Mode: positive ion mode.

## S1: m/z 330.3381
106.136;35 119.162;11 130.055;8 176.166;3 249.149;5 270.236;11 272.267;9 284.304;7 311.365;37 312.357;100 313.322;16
Tentative composition C20H44NO2+. Much of the strong signal is not assigned to this ion. RT 28.0 min.

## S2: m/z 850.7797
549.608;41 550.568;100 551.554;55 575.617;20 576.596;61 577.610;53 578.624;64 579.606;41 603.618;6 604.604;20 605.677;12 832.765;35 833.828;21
Tentative composition C53H102NO6+. The selected precursor is its M+2 isotope peak. RT 27.8 min.

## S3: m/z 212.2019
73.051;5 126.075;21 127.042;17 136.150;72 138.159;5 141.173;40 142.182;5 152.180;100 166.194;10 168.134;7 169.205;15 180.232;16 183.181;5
Tentative composition C13H26NO+. Much of the strong signal is not assigned to this ion. RT 28.0 min.

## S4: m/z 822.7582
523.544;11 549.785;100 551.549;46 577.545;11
The ion is C51H100NO6+. A better scan would help confirm this. Much of the strong signal is not assigned to this ion. RT 27.9 min.

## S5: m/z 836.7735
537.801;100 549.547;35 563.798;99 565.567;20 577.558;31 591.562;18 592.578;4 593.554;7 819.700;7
Tentative composition C52H102NO6+. A better scan would help confirm this. Much of the strong signal is not assigned to this ion. RT 27.9 min.

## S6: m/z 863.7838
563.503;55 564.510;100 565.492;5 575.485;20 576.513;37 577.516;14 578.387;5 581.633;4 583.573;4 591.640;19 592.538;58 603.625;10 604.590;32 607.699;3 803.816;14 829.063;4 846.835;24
The ion is C53H103N2O6+. This ion alone may not settle the call. RT 27.8 min.

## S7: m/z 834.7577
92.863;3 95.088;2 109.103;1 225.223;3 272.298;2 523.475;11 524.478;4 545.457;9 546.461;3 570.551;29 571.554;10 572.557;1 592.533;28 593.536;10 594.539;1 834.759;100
Tentative composition C52H100NO6+. A better scan would help confirm this. RT 27.7 min.

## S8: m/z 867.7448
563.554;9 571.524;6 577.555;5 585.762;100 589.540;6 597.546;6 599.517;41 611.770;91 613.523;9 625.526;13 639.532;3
The ion is C54H100NaO6+. A better scan would help confirm this. Much of the strong signal is not assigned to this ion. RT 28.0 min.

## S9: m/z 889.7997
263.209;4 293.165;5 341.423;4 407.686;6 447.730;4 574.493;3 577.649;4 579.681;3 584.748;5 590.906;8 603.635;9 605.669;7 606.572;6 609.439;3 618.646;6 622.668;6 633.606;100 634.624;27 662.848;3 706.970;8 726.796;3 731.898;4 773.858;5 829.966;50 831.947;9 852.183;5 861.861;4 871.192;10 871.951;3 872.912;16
Tentative composition C55H105N2O6+. This ion alone may not settle the call. RT 27.8 min.

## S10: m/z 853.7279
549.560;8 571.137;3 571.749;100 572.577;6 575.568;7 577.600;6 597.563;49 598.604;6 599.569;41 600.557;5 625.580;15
The ion is C53H98NaO6+. A better scan would help confirm this. RT 27.8 min.

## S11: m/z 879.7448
571.576;4 575.594;11 577.642;6 595.587;4 597.595;100(C40H78NaO+) 599.595;51 601.613;6 603.664;4 623.588;60 625.628;34(C42H82NaO+)
Ion C55H100NaO6+, likely [M+Na]+ of C55H100O6; structure open. Likely class: Glycerolipids. A better scan would help confirm this. RT 27.9 min.

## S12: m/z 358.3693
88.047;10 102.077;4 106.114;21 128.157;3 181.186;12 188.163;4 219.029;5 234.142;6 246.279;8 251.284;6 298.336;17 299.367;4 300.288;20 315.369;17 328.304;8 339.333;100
Tentative composition C22H48NO2+. Much of the strong signal is not assigned to this ion. RT 27.9 min.

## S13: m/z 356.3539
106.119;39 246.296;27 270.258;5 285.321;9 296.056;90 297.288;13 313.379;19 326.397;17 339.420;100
Tentative composition C22H46NO2+. Much of the strong signal is not assigned to this ion. RT 27.8 min.

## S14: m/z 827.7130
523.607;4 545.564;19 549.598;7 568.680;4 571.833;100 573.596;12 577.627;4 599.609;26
The ion is C51H96NaO6+. A better scan would help confirm this. Much of the strong signal is not assigned to this ion. RT 27.8 min.

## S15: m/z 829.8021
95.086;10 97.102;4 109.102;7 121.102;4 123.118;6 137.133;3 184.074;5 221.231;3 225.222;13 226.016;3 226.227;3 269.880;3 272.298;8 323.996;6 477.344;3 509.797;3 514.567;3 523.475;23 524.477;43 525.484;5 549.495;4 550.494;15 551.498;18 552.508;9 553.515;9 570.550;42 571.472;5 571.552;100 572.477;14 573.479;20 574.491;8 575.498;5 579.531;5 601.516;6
Small ions: 123.118 C9H15+, 109.102 C8H13+, 95.086 C7H11+. Formula: undetermined. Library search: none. RT 27.9 min.

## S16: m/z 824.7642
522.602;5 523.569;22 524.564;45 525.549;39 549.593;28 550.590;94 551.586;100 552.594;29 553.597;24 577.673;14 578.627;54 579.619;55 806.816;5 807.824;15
Tentative composition C51H100NO6+. The selected precursor is its M+2 isotope peak. RT 27.8 min.

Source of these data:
Organism: Homo sapiens
MS platform: LTQ Orbitrap Velos
This injection: material: cells; strain: HEK293T; time: 48 h; treatment: viral protein M plasmid
Data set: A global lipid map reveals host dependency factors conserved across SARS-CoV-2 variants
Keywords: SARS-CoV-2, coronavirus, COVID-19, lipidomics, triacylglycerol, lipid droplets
